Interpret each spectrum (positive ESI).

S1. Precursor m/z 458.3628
51.9499: 4
81.0700: 6 = C6H9+
83.0858: 5 = C6H11+
120.0808: 100 = C8H10N+
131.0487: 6 = C9H7O+
166.0864: 75 = C9H12NO2+
223.7598: 4
270.8367: 5
362.9202: 5
Interpretation: Best ion formula, uncertain: C29H48NO3+. Another ion of the same compound would help confirm this. Elutes at 8.8 min.

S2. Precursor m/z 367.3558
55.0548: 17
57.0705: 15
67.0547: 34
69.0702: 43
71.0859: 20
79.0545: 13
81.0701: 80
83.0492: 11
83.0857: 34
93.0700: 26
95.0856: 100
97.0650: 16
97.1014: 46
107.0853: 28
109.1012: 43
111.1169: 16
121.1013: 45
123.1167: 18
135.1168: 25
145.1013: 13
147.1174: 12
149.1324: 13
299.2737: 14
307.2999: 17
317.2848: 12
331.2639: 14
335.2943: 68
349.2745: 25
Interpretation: Fragments with one fitting formula: 149.1324 C11H17+, 123.1167 C9H15+, 111.1169 C8H15+, 109.1012 C8H13+, 107.0853 C8H11+, 97.1014 C7H13+, 97.0650 C6H9O+, 95.0856 C7H11+, 93.0700 C7H9+, 83.0857 C6H11+, 83.0492 C5H7O+, 81.0701 C6H9+, 79.0545 C6H7+, 71.0859 C5H11+, 69.0702 C5H9+, 67.0547 C5H7+. No formula scored well. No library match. Elutes at 9.0 min.

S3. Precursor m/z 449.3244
55.0547: 5 = C4H7+
57.0703: 7 = C4H9+
67.0546: 16 = C5H7+
69.0701: 8 = C5H9+
71.0858: 6 = C5H11+
81.0701: 18 = C6H9+
83.0492: 4 = C5H7O+
83.0855: 5 = C6H11+
85.1015: 5 = C6H13+
93.0697: 6 = C7H9+
95.0856: 16 = C7H11+
101.0599: 14 = C5H9O2+
109.1011: 12 = C8H13+
111.0439: 8 = C6H7O2+
119.0860: 4 = C9H11+
121.1014: 6
129.0548: 5 = C6H9O3+
219.0182: 5
295.2248: 5 = C16H32NaO3+ loss of C9H14O2
449.3216: 100 = precursor
Interpretation: Best ion formula, uncertain: C25H46NaO5+. Another ion of the same compound would help confirm this. Elutes at 8.8 min.

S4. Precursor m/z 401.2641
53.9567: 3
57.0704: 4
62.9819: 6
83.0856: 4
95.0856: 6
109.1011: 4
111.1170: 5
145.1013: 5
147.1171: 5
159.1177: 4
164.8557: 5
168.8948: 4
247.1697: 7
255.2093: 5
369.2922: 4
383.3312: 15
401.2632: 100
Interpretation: Fragments with one fitting formula: 111.1170 C8H15+, 109.1011 C8H13+, 95.0856 C7H11+, 83.0856 C6H11+. No formula scored well. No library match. Elutes at 8.8 min.

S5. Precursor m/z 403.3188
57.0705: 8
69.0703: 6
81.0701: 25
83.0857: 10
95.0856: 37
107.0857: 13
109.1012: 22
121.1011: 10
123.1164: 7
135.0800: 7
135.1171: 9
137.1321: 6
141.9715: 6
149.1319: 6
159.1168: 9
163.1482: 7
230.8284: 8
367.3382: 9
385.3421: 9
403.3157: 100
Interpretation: Fragments with one fitting formula: 163.1482 C12H19+, 159.1168 C12H15+, 137.1321 C10H17+, 123.1164 C9H15+, 109.1012 C8H13+, 107.0857 C8H11+, 95.0856 C7H11+, 83.0857 C6H11+, 81.0701 C6H9+, 69.0703 C5H9+. Tentative formulas, best first: C24H44NaO3+, score 0.08. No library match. Elutes at 8.8 min.

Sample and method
Source given for the study: environmental samples
Mass spectrometer: Q Exactive
Preparation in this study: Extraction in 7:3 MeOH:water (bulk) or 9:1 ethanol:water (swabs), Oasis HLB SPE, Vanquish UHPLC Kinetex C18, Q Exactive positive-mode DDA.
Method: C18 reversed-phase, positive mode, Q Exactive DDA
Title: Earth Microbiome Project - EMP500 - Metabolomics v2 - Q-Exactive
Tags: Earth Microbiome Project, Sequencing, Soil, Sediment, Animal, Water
